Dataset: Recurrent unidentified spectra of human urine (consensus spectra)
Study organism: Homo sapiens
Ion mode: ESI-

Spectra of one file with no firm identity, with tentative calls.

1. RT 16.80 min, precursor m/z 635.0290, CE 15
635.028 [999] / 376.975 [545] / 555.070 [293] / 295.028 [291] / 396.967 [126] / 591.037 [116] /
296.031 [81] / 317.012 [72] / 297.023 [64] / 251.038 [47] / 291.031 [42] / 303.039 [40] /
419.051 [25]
Mass differences fit CO2 to 591.037, SO3 to 555.070.

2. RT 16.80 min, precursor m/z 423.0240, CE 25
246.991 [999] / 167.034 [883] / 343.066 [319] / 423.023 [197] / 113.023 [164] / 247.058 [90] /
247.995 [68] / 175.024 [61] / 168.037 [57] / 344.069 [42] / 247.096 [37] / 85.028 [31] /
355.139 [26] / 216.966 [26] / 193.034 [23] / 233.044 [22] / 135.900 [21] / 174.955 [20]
Mass differences fit SO3 to 343.066, C6H8O6 to 246.991.

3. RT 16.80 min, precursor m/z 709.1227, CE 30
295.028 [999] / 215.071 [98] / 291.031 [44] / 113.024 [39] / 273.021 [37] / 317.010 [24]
Formula candidates: C37H25O15-, score 0.51. The first would be C37H26O15 as [M-H]-. Under C37H25O15-: fragment formulas: 295.028 C9H11O11-, 215.071 C13H11O3-.

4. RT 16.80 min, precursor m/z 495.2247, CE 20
495.224 [999] <C25H35O10- (precursor)> / 113.024 [87] <C5H5O3-> / 427.197 [65] <C21H31O9- loss of C4H4O> / 96.960 [63] / 175.025 [55] <C6H7O6-> / 193.035 [32] <C6H9O7-> /
397.150 [21] <C19H25O9- loss of C6H10O> / 333.066 [15] / 295.028 [14] / 375.077 [14] / 399.098 [14] / 450.063 [11] /
434.981 [11] / 72.993 [9] <C2HO3-> / 140.980 [8] / 347.046 [8]
Tentative composition C25H35O10-.
Candidates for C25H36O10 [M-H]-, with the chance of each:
  0.14 Atractyligenin 2-glucuronide, C=C1C2CCC3C4(C)CC(OC5OC(C(=O)O)C(O)C(O)C5O)CC(C(=O)O)C4CCC3(C2)C1O
  0.86 not listed

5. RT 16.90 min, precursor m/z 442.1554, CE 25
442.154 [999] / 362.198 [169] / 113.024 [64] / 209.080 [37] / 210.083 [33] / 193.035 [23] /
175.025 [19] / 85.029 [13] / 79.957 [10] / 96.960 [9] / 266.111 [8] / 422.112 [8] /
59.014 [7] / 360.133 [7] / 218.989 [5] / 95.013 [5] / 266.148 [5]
Mass differences fit SO3 to 362.198. Small ions: 113.024 C5H5O3-, 85.029 C4H5O2-. Possible markers: 113.024 (hexuronic acid or hexose fragment).

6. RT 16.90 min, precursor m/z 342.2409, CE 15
342.240 [999] <C17H32N3O4- (precursor)> / 116.072 [66] <C5H10NO2-> / 275.043 [12] / 225.161 [12] <C12H21N2O2- loss of C5H11NO2> / 298.250 [8] <C16H32N3O2- loss of CO2> / 113.024 [8] <C5H5O3->
Tentative composition C17H32N3O4-.
Candidates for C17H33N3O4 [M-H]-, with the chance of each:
  0.10 Ile-Ile-Val, CCC(C)C(N)C(=O)NC(C(=O)NC(C(=O)O)C(C)C)C(C)CC
  0.06 Ile-Leu-Val, CCC(C)C(N)C(=O)NC(CC(C)C)C(=O)NC(C(=O)O)C(C)C
  0.06 Leu-Leu-Val, CC(C)CC(N)C(=O)NC(CC(C)C)C(=O)NC(C(=O)O)C(C)C
  0.05 CC(C)C(NC(=O)CCCCCNC(=O)CCCCCN)C(=O)O (in silico)
  0.73 not listed

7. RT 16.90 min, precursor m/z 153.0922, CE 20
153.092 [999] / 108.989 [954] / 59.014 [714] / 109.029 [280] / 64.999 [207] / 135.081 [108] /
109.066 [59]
Likely formula C9H14O2 ([M-H]-, ion C9H13O2-).

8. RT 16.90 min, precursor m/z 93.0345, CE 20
93.034 [999] <C6H5O- (precursor)> / 65.039 [9] <C5H5- loss of CO> / 90.904 [6]
Likely formula C6H6O ([M-H]-, ion C6H5O-).

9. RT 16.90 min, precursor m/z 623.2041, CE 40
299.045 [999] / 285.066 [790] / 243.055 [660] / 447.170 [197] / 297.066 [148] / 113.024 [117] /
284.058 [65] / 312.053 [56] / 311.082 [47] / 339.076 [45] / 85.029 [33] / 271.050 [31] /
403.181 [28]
Mass differences fit C6H8O6 to 447.170. Small ions: 113.024 C5H5O3-.

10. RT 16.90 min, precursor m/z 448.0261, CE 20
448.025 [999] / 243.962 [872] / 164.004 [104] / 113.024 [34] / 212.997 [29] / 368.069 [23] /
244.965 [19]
[M-H]- of C16H14F3N3O5S2; a weak lead is Cc1c(OCC(F)(F)F)ccnc1CSc1nc2c(OS(=O)(=O)O)cccc2[nH]1 or something close to it.
Candidates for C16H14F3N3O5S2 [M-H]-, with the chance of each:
  0.28 Cc1c(OCC(F)(F)F)ccnc1CSc1nc2c(OS(=O)(=O)O)cccc2[nH]1
  0.28 Cc1c(OCC(F)(F)F)ccnc1CSc1nc2ccc(OS(=O)(=O)O)cc2[nH]1
  0.44 not listed

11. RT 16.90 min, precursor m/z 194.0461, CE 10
194.046 [999] <C9H8NO4- (precursor)> / 150.056 [433] <C8H8NO2- loss of CO2> / 147.921 [144] / 149.937 [66] / 103.931 [40] / 106.066 [13]
Tentatively Salicyluric acid, O=C(O)CNC(=O)c1ccccc1O (C9H9NO4, [M-H]-).
Candidates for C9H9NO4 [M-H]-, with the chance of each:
  0.56 Salicyluric acid, O=C(O)CNC(=O)c1ccccc1O
  0.44 not listed

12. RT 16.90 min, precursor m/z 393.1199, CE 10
393.119 [999] <C19H21O9- (precursor)> / 177.040 [35] <C6H9O6-> / 113.024 [13] <C5H5O3-> / 175.024 [10] <C6H7O6->
Likely formula C19H22O9 ([M-H]-, ion C19H21O9-).

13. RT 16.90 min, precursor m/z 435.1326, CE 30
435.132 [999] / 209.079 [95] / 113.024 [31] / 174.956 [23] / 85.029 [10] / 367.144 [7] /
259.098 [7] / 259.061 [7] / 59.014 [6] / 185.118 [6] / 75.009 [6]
Small ions: 113.024 C5H5O3-, 85.029 C4H5O2-, 75.009 C2H3O3-, 59.014 C2H3O2-. Possible markers: 113.024 (hexuronic acid or hexose fragment).

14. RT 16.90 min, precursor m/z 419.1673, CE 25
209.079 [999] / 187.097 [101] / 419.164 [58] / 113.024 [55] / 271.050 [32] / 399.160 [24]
The ion at 209.079 would be the monomer if this is a proton-bound dimer. Formula candidates: C17H27N2O10-, score 0.49. Small ions: 113.024 C5H5O3-.

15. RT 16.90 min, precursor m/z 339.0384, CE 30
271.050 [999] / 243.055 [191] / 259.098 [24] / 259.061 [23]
Formula candidates: C14H12ClN2O6-, score 0.08.

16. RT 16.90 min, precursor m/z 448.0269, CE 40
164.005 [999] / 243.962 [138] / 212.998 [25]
[M-H]- of C16H14F3N3O5S2; a weak lead is Cc1c(OCC(F)(F)F)ccnc1CSc1nc2c(OS(=O)(=O)O)cccc2[nH]1 or something close to it. Class: Benzimidazoles.
Candidates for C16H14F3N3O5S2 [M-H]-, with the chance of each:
  0.35 Cc1c(OCC(F)(F)F)ccnc1CSc1nc2c(OS(=O)(=O)O)cccc2[nH]1
  0.26 Cc1c(OCC(F)(F)F)ccnc1CSc1nc2ccc(OS(=O)(=O)O)cc2[nH]1
  0.39 not listed

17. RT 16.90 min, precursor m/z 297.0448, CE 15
297.044 [999] <C13H13O6S- (precursor)> / 217.087 [326] <C13H13O3- loss of SO3> / 166.924 [61] / 253.018 [17] <C11H9O5S- loss of C2H4O> / 229.145 [16] / 182.082 [15] /
215.072 [8] / 269.033 [8] / 217.051 [7]
Tentative composition C13H13O6S-.

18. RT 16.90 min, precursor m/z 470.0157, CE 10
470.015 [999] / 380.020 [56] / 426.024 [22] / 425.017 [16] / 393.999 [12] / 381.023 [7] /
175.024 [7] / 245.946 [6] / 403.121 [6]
Formula candidates: C17H13NO13P-, score 0.09. Mass differences fit CO2 to 426.024.

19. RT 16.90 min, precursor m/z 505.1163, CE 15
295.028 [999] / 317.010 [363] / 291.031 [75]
Formula candidates: C24H25O10S-, score 0.15.

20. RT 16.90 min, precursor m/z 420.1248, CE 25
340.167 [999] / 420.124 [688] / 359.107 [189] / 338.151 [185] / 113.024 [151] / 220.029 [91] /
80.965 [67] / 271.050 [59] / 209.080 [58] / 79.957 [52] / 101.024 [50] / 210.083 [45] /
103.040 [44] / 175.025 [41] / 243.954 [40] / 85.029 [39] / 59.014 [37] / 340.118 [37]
Formula candidates: C19H22N3O6S-, score 0.81. The first would be C19H23N3O6S as [M-H]-. Under C19H22N3O6S-: fragments: 359.107 C18H19N2O4S-, 340.167 C19H22N3O3-, 338.151 C19H20N3O3-, 220.029 C7H10NO5S-, 175.025 C6H7O6-, 113.024 C5H5O3-, 103.040 C4H7O3-, 101.024 C4H5O3-, 80.965 HO3S-. Mass differences fit SO3 to 340.167.

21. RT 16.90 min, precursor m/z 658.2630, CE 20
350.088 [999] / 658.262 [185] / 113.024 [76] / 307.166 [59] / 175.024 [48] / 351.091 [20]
Formula candidates: C26H44NO18-, score 0.10.

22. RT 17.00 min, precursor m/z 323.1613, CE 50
136.076 [999] <C8H10NO- loss of C8H13NO4> / 137.060 [90] <C8H9O2- loss of C8H14N2O3> / 137.079 [64] / 121.052 [47] / 138.055 [44] <C7H8NO2- loss of C9H15NO3> / 263.140 [25] /
59.013 [20]
Likely formula C16H24N2O5 ([M-H]-, ion C16H23N2O5-).

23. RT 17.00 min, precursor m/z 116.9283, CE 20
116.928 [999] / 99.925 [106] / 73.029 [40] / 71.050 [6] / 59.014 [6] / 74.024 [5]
No annotation.

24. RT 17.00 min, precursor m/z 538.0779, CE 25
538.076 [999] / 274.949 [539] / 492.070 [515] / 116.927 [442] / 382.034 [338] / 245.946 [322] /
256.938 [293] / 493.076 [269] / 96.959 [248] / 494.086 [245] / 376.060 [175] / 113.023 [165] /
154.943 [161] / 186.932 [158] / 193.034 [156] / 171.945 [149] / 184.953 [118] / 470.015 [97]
Mass differences fit CO2 to 494.086, CH2O2 to 492.070, C5H8 to 470.015.

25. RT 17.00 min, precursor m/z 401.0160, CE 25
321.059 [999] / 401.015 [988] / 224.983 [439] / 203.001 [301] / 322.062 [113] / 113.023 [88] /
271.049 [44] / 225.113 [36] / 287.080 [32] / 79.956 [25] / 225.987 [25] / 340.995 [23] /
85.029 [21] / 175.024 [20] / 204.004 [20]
Mass differences fit SO3 to 321.059, C6H8O6 to 224.983.
